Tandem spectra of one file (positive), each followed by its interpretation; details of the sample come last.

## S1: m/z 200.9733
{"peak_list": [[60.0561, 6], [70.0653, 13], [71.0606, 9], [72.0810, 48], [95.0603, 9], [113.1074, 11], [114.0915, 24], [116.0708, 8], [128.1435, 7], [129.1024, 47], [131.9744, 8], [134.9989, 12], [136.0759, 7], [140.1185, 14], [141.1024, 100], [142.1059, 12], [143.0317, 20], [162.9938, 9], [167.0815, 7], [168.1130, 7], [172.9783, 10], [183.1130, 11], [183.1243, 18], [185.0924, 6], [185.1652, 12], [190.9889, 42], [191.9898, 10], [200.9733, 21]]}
Losses from the precursor: CO to 172.9783. Formula: undetermined. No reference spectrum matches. Retention 0.2 min.

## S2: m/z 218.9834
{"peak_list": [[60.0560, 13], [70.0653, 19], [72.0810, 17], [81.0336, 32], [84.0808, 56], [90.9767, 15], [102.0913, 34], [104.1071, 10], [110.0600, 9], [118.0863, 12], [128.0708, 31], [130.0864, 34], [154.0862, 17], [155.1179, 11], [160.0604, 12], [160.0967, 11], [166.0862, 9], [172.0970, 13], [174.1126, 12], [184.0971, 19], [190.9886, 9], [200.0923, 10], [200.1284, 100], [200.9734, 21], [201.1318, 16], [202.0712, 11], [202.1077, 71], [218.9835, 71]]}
Tentative composition C7H4N2NaO3S+. The call may need more than this one scan. Much of the strong signal is not assigned to this ion. Retention 0.2 min.

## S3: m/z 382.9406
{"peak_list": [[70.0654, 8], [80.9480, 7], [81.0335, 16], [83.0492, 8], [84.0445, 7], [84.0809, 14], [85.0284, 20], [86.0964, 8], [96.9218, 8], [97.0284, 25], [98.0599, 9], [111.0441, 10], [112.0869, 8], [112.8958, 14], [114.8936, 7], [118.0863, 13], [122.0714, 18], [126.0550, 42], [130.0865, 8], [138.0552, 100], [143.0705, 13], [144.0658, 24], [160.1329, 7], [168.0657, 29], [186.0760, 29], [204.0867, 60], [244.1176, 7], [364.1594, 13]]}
By mass alone: 168.0657 C8H10NO3+, 160.1329 C8H18NO2+, 144.0658 C6H10NO3+, 143.0705 C7H11O3+, 138.0552 C7H8NO2+, 130.0865 C6H12NO2+, 126.0550 C6H8NO2+, 122.0714 C6H8N3+, 118.0863 C5H12NO2+, 112.0869 C5H10N3+, 111.0441 C6H7O2+, 98.0599 C5H8NO+, 97.0284 C5H5O2+, 86.0964 C5H12N+, 85.0284 C4H5O2+, 84.0809 C5H10N+, 84.0445 C4H6NO+, 83.0492 C5H7O+, 81.0335 C5H5O+, 70.0654 C4H8N+. Formula: undetermined. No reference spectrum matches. Retention 0.2 min.

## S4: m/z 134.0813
{"peak_list": [[55.0547, 3], [60.0448, 9, "C2H6NO+ loss of C3H6O2"], [61.0526, 4], [70.0654, 3, "C4H8N+ loss of CH2O2 + H2O"], [71.0494, 3], [72.0810, 72, "C4H10N+ loss of CH2O3"], [73.0398, 3], [73.0650, 6, "C4H9O+ loss of CH3NO2"], [73.0844, 3], [74.0238, 2], [74.0603, 2], [79.0543, 3], [88.0757, 6, "C4H10NO+ loss of CH2O2"], [90.0913, 2], [97.0077, 4], [98.0601, 4, "C5H8NO+ loss of 2 H2O"], [98.0965, 3], [102.0131, 2], [106.9921, 3], [109.0761, 3], [111.0233, 5], [112.0216, 2], [115.0867, 3], [116.0707, 10, "C5H10NO2+ loss of H2O"], [120.0237, 7], [123.0792, 5], [125.0026, 3], [134.0814, 100, "C5H12NO3+ precursor"]]}
Likely formula C5H11NO3 ([M+H]+, ion C5H12NO3+). Retention 0.3 min.

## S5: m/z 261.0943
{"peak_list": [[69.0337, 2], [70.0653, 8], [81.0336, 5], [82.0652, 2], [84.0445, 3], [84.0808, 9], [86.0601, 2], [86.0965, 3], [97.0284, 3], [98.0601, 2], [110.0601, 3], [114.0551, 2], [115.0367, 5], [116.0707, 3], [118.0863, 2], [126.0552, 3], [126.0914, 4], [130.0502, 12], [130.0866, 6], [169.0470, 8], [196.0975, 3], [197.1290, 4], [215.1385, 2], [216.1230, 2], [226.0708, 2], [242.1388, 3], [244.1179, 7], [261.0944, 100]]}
Losses from the precursor: C6H10O4 to 115.0367. By mass alone: 130.0866 C6H12NO2+, 130.0502 C5H8NO3+, 126.0914 C7H12NO+, 126.0552 C6H8NO2+, 118.0863 C5H12NO2+, 116.0707 C5H10NO2+, 114.0551 C5H8NO2+, 110.0601 C6H8NO+, 98.0601 C5H8NO+, 97.0284 C5H5O2+, 86.0965 C5H12N+, 86.0601 C4H8NO+, 84.0808 C5H10N+, 84.0445 C4H6NO+, 82.0652 C5H8N+, 81.0336 C5H5O+, 70.0653 C4H8N+, 69.0337 C4H5O+. Formula: undetermined. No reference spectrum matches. Retention 0.3 min.

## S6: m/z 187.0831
{"peak_list": [[70.0654, 3], [72.0810, 4], [81.0336, 3], [82.0652, 3], [84.0445, 4, "C4H6NO+"], [84.0809, 3], [99.0553, 16, "C4H7N2O+ loss of C2H4N2O2"], [100.0756, 5, "C5H10NO+ loss of CHN3O2"], [114.0663, 3], [114.0914, 3], [115.0503, 100, "C4H7N2O2+ loss of C2H4N2O"], [116.0536, 5], [116.0707, 4, "C5H10NO2+ loss of CHN3O"], [126.0551, 4], [126.0915, 3], [128.0707, 11], [128.1071, 5], [130.0501, 3], [140.1072, 6], [142.0687, 9], [142.0864, 9], [142.1227, 3], [144.0769, 37, "C5H10N3O2+ loss of HNCO"], [145.0802, 3], [146.0813, 9], [170.0560, 10, "C6H8N3O3+ loss of NH3"], [170.0813, 3], [170.1176, 3]]}
Likely formula C6H10N4O3 ([M+H]+, ion C6H11N4O3+). Retention 0.3 min.

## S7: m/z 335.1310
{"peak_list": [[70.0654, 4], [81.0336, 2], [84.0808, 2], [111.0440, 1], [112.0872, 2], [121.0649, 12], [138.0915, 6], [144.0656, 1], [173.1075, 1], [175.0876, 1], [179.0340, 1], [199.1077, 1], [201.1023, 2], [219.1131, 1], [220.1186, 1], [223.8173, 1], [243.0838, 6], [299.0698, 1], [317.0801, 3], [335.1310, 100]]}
By mass alone: 144.0656 C6H10NO3+, 138.0915 C8H12NO+, 121.0649 C8H9O+, 112.0872 C5H10N3+, 111.0440 C6H7O2+, 84.0808 C5H10N+, 81.0336 C5H5O+, 70.0654 C4H8N+. Formula: undetermined. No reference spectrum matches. Retention 0.3 min.

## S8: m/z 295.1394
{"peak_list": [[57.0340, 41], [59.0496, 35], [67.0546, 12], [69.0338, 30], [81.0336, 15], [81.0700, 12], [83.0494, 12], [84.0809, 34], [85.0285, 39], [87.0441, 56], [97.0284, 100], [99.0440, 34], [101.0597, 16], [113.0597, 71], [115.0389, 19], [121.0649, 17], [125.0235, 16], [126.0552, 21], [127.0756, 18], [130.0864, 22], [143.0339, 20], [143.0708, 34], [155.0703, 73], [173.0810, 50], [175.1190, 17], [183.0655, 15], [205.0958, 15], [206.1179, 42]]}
By mass alone: 173.0810 C8H13O4+, 143.0708 C7H11O3+, 130.0864 C6H12NO2+, 127.0756 C7H11O2+, 126.0552 C6H8NO2+, 115.0389 C5H7O3+, 113.0597 C6H9O2+, 101.0597 C5H9O2+, 99.0440 C5H7O2+, 87.0441 C4H7O2+, 85.0285 C4H5O2+, 84.0809 C5H10N+, 83.0494 C5H7O+, 81.0700 C6H9+, 81.0336 C5H5O+, 69.0338 C4H5O+, 67.0546 C5H7+, 59.0496 C3H7O+, 57.0340 C3H5O+. Tentative formulas, best first: C13H19N4O4+ 0.15. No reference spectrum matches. Retention 0.4 min.

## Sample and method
Organism: Homo sapiens
MS platform: Q Exactive
Material: stool
Method: positive mode, Q Exactive
Clinical group: schizophrenia
Dataset: Schizophrenia and aging study
